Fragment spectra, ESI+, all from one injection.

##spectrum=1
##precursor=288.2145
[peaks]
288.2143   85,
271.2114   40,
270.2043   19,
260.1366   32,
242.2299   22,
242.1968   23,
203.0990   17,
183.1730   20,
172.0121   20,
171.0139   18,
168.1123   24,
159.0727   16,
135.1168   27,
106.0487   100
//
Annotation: Ion formula probably C15H30NO4+. A better scan would help confirm this. Eluted at 4.7 min.

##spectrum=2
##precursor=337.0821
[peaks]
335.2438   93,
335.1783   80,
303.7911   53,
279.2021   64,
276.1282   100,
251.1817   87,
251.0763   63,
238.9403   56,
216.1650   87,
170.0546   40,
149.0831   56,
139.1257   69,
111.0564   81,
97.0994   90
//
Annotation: By mass alone: 170.0546 C6H8N3O3+, 111.0564 C5H7N2O+. Formula: undetermined. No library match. Eluted at 9.8 min.

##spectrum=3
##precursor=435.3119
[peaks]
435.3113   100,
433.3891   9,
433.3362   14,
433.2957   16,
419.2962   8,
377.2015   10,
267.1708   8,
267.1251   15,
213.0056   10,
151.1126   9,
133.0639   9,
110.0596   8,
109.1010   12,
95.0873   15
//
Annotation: By mass alone: 151.1126 C10H15O+, 109.1010 C8H13+. Formula: undetermined. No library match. Eluted at 8.1 min.

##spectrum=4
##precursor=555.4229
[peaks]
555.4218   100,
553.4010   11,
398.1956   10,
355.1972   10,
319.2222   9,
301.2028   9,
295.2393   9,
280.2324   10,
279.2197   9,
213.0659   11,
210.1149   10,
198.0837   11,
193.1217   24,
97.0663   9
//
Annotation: Formula: undetermined. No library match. Eluted at 8.2 min.

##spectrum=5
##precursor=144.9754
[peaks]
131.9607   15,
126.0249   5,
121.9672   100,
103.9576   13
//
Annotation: Reads as inorganic or metal-containing ion. (p = 0.80). Eluted at 9.1 min.

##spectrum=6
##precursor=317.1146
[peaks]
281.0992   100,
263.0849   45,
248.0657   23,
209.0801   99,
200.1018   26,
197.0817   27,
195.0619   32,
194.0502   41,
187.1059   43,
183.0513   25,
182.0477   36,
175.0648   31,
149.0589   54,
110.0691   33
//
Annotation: Precursor loses 3 H2O to 263.0849. Formula: undetermined. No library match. Eluted at 2.2 min.

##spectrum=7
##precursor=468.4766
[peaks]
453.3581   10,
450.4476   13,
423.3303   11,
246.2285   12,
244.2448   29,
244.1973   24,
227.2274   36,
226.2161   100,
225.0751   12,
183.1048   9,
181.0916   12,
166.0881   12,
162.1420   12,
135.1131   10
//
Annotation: Ion formula probably C30H62NO2+. Much of the strong signal is not assigned to this ion. Eluted at 9.4 min.

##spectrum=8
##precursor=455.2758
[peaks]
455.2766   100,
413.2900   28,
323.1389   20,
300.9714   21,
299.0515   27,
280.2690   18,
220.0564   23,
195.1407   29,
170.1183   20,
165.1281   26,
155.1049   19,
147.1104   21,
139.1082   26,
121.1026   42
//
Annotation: Ion formula probably C26H40NaO5+. This ion alone may not settle the call. Eluted at 8.3 min.

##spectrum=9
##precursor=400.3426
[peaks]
400.3438   30 precursor,
398.3275   41,
383.2925   5,
366.2392   6,
320.2852   24,
319.2845   86 C18H39O4+ loss of C5H7N,
297.2972   19,
296.2956   100 C19H38NO+,
281.2468   15 C18H33O2+,
166.0477   6,
153.0992   6,
152.0982   7,
151.0969   42 C6H15O4+,
89.0586   17
//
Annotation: Ion formula probably C23H46NO4+. A better scan would help confirm this. (p = 0.51). Eluted at 5.9 min.

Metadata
Source: Homo sapiens
Instrument: maXis
Preparation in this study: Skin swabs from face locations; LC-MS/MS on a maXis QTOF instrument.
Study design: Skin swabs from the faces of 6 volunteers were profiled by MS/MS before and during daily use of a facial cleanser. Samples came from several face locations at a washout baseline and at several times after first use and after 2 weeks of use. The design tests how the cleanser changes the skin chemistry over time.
Treatment: no cleanser (washout, water only)
Material: facial skin swab
Time: end of washout, week 4
Data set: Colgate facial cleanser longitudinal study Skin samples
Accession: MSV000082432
